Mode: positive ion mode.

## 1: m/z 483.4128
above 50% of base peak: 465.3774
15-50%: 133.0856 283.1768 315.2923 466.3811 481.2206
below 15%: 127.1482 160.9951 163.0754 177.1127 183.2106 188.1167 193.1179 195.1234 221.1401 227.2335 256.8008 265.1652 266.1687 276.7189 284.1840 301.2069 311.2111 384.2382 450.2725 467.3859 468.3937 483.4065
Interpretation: C25H56NO7+; most likely C25H52O7 as [M+NH4]+. No structure assigned. What was isolated is the M+1 isotope of that ion. Estimated probability 0.72. It comes off at 6.7 min.

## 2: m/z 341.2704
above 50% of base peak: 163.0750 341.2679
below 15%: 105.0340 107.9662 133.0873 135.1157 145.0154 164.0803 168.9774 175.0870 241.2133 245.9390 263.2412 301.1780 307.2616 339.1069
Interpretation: Best ion formula, uncertain: C20H37O4+. This ion alone may not settle the call. Estimated probability 0.51. It comes off at 6.7 min.
Peaks:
- 105.0340 = C7H5O+
- 135.1157 = C10H15+
- 163.0750 = C10H11O2+
- 241.2133 = C15H29O2+
- 341.2679 = precursor

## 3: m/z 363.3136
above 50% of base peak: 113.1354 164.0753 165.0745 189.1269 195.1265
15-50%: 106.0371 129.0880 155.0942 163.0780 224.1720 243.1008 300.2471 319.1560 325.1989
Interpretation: Best ion formula, uncertain: C20H43O5+. A better scan would help confirm this. Much of the strong signal is not assigned to this ion. It comes off at 6.7 min.

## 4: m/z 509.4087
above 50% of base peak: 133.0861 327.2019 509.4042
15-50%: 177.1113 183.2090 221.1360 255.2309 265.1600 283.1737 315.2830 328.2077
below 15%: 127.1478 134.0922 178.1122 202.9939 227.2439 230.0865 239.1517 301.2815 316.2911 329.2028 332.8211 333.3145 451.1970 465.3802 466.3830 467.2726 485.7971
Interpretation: C27H57O8+; most likely C27H56O8 as [M+H]+. No structure assigned. A better scan would help confirm this. Estimated probability 0.76. It comes off at 6.7 min.
Structure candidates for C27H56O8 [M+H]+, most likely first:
- CCCCCCCCCCCCCOCCOCCOCCOCCOCCOCCOCCO 20%
- CC(C)CCCCCCCCCCOCCOCCOCCOCCOCCOCCOCCO 8%
- other 72%
Peaks:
- 127.1478 = C9H19+
- 183.2090 = C13H27+
- 255.2309 = C16H31O2+
- 283.1737 = C12H27O7+
- 327.2019 = C14H31O8+
- 465.3802 = C25H53O7+
- 509.4042 = precursor

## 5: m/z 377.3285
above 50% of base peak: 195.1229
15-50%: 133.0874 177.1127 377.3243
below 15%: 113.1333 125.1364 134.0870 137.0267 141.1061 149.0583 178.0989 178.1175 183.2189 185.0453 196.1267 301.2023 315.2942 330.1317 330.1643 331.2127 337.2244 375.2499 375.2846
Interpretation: [M+H]+ of C21H44O5; a weak lead is 2-[2-[2-(2-tridecoxyethoxy)ethoxy]ethoxy]ethanol, CCCCCCCCCCCCCOCCOCCOCCOCCO or something close to it. Class: Organooxygen compounds. Estimated probability 0.53. It comes off at 6.8 min.
Structure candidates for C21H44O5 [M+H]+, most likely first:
- 2-[2-[2-(2-tridecoxyethoxy)ethoxy]ethoxy]ethanol, CCCCCCCCCCCCCOCCOCCOCCOCCO 53%
- other 47%
Peaks:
- 113.1333 = C8H17+
- 195.1229 = C8H19O5+
- 377.3243 = precursor

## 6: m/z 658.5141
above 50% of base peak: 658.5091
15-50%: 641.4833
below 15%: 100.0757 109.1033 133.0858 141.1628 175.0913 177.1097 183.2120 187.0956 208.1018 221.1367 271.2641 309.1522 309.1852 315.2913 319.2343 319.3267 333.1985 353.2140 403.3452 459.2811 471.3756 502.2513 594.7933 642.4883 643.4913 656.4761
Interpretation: Best ion formula, uncertain: C33H72NO11+. Class: Organooxygen compounds. A better scan would help confirm this. Estimated probability 0.87. It comes off at 6.8 min.
Peaks:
- 133.0858 = C6H13O3+
- 141.1628 = C10H21+
- 177.1097 = C8H17O4+
- 187.0956 = C9H15O4+
- 221.1367 = C10H21O5+
- 271.2641 = C17H35O2+
- 309.1522 = C13H25O8+
- 309.1852 = C21H25O2+
- 353.2140 = C16H33O8+
- 459.2811 = C20H43O11+
- 641.4833 = C33H69O11+
- 658.5091 = precursor

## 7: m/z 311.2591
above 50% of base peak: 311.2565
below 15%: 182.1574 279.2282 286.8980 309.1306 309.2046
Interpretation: Best ion formula, uncertain: C19H35O3+. A better scan would help confirm this. It comes off at 6.8 min.

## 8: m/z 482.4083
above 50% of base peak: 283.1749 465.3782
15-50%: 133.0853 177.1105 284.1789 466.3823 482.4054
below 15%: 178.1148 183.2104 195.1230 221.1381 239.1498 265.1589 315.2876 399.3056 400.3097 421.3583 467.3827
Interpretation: C25H56NO7+; most likely C25H52O7 as [M+NH4]+. No structure assigned. Class: Organooxygen compounds. Estimated probability 0.86. It comes off at 6.9 min.
Structure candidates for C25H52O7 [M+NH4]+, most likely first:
- CCCCCCCCCCCCCOCCOCCOCCOCCOCCOCCO 33%
- CC(C)CCCCCCCCCCOCCOCCOCCOCCOCCOCCO 15%
- other 52%
Peaks:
- 183.2104 = C13H27+
- 195.1230 = C8H19O5+
- 283.1749 = C12H27O7+
- 465.3782 = C25H53O7+
- 482.4054 = precursor

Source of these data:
Sample origin: Homo sapiens
MS platform: maXis
Material: skin swab
Study: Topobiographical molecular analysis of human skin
